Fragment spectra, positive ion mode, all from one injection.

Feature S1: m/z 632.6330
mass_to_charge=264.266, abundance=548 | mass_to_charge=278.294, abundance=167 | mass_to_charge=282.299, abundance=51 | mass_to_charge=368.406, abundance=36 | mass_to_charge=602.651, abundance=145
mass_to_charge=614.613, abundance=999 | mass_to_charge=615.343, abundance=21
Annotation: The ion is C42H82NO2+. A better scan would help confirm this. It comes off at 1515 s.

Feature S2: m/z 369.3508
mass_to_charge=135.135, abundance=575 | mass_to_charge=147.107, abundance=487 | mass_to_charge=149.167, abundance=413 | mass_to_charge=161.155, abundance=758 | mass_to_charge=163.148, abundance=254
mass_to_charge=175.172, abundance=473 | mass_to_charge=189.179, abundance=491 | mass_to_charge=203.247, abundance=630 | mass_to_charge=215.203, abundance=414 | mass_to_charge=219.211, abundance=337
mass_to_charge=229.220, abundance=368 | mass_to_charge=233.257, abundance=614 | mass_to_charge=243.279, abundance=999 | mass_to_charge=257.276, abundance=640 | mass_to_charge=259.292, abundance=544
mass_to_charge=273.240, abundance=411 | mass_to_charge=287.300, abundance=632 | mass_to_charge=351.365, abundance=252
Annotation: The ion is C27H45+. A better scan would help confirm this. It comes off at 1537 s.

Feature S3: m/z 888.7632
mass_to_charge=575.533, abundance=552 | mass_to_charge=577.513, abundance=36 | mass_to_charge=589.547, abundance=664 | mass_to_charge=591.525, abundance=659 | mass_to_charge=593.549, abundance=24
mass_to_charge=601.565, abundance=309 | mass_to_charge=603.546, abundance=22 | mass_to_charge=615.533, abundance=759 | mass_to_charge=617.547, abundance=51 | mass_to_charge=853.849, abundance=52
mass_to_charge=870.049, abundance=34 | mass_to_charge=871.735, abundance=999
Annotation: The ion is C55H102NO7+. Class: Glycerolipids. A better scan would help confirm this. It comes off at 1525 s.

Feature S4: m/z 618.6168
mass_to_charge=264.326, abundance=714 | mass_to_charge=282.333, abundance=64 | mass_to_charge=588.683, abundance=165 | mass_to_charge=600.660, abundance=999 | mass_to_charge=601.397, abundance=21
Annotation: Reads as inorganic or metal-containing ion. It comes off at 1496 s.

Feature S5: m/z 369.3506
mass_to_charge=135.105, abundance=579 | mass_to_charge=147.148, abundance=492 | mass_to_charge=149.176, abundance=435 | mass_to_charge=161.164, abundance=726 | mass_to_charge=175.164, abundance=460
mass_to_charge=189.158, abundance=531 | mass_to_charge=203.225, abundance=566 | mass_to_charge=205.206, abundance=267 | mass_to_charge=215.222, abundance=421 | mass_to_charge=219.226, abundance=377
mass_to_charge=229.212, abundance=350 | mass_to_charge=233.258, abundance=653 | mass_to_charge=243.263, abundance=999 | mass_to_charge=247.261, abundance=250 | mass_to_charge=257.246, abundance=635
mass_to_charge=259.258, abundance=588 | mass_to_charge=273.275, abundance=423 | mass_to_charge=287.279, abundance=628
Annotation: Best ion formula, uncertain: C27H45+. A better scan would help confirm this. Some main peaks are unassigned, so the spectrum may be mixed. It comes off at 1528 s.

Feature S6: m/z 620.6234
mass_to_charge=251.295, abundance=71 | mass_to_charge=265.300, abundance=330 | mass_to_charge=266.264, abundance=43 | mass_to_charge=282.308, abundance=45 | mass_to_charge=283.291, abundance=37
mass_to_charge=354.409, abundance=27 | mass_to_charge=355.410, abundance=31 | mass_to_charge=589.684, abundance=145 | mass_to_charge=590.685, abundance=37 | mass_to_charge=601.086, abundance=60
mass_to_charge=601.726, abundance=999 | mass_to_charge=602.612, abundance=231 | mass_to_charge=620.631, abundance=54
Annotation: Best ion formula, uncertain: C41H80NO2+. What was isolated is the M+2 isotope of that ion. It comes off at 1499 s.

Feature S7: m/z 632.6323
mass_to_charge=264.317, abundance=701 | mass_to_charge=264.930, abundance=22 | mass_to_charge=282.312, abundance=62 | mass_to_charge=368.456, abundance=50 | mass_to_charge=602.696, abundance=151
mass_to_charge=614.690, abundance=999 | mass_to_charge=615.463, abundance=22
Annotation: Reads as inorganic or metal-containing ion. It comes off at 1524 s.

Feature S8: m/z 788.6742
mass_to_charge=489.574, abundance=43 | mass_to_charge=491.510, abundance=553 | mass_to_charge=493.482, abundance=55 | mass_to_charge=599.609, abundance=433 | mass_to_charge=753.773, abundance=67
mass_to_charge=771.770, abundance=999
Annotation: Best ion formula, uncertain: C49H90NO6+. A better scan would help confirm this. Some main peaks are unassigned, so the spectrum may be mixed. It comes off at 1534 s.

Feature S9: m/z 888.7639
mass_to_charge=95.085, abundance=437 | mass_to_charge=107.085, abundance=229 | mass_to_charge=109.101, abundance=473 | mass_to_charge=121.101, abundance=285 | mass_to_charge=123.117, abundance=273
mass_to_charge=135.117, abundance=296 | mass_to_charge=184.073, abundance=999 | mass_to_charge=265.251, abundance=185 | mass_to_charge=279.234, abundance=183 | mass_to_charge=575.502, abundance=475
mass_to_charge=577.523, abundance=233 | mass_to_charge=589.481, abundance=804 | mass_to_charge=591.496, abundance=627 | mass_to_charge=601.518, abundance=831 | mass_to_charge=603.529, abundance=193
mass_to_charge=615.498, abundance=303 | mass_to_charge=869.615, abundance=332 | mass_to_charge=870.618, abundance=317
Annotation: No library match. Formula: undetermined. Low-mass fragments fit 135.117 C10H15+, 123.117 C9H15+, 121.101 C9H13+, 109.101 C8H13+, 95.085 C7H11+. It comes off at 1541 s.

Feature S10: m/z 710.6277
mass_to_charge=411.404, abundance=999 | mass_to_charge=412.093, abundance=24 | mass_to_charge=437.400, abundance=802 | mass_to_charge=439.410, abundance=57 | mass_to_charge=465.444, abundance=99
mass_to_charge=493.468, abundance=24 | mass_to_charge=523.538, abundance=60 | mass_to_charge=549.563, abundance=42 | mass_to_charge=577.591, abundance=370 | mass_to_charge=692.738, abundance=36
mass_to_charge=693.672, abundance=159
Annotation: The ion is C43H84NO6+. A better scan would help confirm this. It comes off at 1528 s.

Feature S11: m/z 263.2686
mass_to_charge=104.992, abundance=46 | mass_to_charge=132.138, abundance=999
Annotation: Best ion formula, uncertain: C14H35N2O2+. It comes off at 1487 s.

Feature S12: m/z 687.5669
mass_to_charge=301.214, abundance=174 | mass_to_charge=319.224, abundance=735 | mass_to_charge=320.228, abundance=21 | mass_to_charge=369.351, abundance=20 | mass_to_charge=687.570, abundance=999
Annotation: Assigned ions: 319.224 C18H32NaO3+, 301.214 C18H30NaO2+. Ion C45H76NaO3+, likely [M+Na]+ of C45H76O3; structure open. Class: Steroids and steroid derivatives. It comes off at 1532 s.

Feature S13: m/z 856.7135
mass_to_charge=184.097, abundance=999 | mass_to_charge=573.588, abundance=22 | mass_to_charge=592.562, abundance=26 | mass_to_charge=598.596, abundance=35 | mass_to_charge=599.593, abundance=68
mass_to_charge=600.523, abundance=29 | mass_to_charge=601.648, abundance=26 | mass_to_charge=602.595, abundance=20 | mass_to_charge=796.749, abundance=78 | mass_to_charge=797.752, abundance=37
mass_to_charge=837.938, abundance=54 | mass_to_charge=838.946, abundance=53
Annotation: Ion C50H99NO7P+, likely [M+H]+ of C50H98NO7P; structure open. A better scan would help confirm this. It comes off at 1486 s.

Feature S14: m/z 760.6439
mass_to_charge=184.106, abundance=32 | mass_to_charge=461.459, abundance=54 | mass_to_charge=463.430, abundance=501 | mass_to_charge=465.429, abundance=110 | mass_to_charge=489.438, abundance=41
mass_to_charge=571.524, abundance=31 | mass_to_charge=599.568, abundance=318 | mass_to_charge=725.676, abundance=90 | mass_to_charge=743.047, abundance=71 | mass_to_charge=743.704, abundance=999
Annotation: The ion is C47H86NO6+. A better scan would help confirm this. Some main peaks are unassigned, so the spectrum may be mixed. It comes off at 1495 s.

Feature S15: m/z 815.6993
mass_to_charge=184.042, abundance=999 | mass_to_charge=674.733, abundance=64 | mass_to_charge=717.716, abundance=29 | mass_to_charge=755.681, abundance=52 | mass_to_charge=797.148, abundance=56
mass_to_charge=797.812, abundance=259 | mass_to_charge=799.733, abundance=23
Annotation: The ion is C47H96N2O6P+. A better scan would help confirm this. It comes off at 1491 s.

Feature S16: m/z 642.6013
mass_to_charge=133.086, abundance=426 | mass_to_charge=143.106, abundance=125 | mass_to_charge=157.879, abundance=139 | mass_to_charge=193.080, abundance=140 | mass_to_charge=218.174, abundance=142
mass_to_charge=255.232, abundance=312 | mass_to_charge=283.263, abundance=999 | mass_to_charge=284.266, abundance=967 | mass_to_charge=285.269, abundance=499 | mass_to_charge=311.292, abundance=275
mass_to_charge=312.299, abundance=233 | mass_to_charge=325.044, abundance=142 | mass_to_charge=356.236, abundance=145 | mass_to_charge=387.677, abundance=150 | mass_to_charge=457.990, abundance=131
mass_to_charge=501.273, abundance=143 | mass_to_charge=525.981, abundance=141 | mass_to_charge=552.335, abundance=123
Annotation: Best ion formula, uncertain: C39H80NO5+. A better scan would help confirm this. It comes off at 1508 s.

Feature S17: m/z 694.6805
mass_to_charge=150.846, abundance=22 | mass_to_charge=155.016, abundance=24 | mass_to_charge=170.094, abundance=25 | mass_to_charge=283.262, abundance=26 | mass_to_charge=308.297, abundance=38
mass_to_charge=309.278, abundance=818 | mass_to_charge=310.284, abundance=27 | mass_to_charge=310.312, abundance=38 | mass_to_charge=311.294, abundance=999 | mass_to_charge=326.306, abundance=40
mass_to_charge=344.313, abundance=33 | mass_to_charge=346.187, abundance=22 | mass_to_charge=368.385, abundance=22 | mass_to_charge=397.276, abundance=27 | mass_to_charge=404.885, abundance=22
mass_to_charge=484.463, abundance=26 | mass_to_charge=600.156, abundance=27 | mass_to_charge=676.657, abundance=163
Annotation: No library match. Tentative formulas, best first: C43H88N3O3+ (47% of fragment height). It comes off at 1501 s.

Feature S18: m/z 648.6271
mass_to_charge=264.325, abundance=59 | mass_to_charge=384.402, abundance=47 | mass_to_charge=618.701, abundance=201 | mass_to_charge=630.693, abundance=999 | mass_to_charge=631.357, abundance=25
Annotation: The ion is C42H82NO3+. A better scan would help confirm this. Some main peaks are unassigned, so the spectrum may be mixed. It comes off at 1500 s.

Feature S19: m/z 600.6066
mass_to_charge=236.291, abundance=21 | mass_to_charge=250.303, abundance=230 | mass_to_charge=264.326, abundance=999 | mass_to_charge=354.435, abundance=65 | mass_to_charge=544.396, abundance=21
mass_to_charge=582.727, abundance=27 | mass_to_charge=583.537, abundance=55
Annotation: Best ion formula, uncertain: C41H78NO+. A better scan would help confirm this. Some main peaks are unassigned, so the spectrum may be mixed. It comes off at 1501 s.

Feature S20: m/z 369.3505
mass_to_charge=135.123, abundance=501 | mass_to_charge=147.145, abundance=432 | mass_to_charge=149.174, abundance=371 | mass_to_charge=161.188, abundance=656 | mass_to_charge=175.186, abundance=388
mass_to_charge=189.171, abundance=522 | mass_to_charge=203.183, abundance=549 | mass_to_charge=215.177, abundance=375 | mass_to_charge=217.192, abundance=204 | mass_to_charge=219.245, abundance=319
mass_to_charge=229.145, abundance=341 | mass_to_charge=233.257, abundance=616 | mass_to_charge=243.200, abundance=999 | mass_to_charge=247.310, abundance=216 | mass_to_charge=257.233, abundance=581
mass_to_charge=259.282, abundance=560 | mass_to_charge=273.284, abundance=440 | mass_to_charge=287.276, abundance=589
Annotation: The ion is C27H45+. A better scan would help confirm this. Some main peaks are unassigned, so the spectrum may be mixed. It comes off at 1518 s.

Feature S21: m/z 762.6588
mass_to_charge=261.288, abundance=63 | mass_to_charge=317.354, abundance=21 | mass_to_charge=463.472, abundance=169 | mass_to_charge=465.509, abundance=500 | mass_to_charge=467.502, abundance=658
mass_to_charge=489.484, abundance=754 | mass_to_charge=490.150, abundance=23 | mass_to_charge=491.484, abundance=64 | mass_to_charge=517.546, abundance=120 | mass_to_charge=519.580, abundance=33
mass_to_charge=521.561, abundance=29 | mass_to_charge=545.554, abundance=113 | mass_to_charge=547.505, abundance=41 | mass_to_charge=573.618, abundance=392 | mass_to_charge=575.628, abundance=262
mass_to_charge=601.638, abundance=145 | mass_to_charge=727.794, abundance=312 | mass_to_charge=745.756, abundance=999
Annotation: The ion is C47H88NO6+. A better scan would help confirm this. It comes off at 1540 s.

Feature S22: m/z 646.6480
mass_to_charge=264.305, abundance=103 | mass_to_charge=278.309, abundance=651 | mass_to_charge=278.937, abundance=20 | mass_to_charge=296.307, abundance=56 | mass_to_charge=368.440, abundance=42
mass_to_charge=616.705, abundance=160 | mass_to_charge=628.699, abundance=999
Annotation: The ion is C43H84NO2+. A better scan would help confirm this. Some main peaks are unassigned, so the spectrum may be mixed. It comes off at 1534 s.

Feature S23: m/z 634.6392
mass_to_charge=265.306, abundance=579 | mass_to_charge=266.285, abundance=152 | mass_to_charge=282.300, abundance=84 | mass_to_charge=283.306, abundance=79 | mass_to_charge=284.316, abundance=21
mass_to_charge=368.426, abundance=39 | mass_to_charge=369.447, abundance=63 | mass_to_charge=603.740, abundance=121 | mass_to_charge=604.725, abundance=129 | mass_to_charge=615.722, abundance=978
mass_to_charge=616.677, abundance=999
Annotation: The ion is C42H82NO2+. What was isolated is the M+2 isotope of that ion. It comes off at 1522 s.

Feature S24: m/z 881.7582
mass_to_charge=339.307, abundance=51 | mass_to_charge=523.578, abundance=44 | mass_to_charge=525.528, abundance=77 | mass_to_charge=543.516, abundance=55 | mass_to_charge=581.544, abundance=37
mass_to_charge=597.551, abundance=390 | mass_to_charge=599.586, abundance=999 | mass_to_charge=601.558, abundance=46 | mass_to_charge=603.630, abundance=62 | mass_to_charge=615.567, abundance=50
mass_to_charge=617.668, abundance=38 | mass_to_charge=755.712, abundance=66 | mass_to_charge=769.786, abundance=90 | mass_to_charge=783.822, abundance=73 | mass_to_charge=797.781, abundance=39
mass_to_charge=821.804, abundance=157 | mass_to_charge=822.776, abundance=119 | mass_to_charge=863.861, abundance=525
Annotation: The ion is C57H101O6+. A better scan would help confirm this. Some main peaks are unassigned, so the spectrum may be mixed. It comes off at 1538 s.

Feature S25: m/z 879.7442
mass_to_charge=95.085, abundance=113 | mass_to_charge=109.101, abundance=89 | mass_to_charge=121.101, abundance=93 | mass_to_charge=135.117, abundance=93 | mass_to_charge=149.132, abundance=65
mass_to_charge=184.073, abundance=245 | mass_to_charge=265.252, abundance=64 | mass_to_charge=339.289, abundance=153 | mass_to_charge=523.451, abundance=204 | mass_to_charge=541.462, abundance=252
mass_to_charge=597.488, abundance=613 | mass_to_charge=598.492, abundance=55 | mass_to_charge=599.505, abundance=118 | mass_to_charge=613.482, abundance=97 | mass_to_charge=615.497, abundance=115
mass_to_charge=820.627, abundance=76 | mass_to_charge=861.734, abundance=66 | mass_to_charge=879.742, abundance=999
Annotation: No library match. Formula: undetermined. Neutral losses: H2O to 861.734. Low-mass fragments fit 149.132 C11H17+, 135.117 C10H15+, 121.101 C9H13+, 109.101 C8H13+, 95.085 C7H11+. It comes off at 1503 s.

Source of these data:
Source: Homo sapiens
Mass spectrometer: LTQ Velos ETD
Study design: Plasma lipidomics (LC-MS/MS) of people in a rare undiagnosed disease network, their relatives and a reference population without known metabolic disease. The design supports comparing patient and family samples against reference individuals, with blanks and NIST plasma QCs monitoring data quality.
This injection: method: LC-MS/MS lipidomics positive mode; material: blood plasma; clinical group: reference population, no known metabolic disease
Data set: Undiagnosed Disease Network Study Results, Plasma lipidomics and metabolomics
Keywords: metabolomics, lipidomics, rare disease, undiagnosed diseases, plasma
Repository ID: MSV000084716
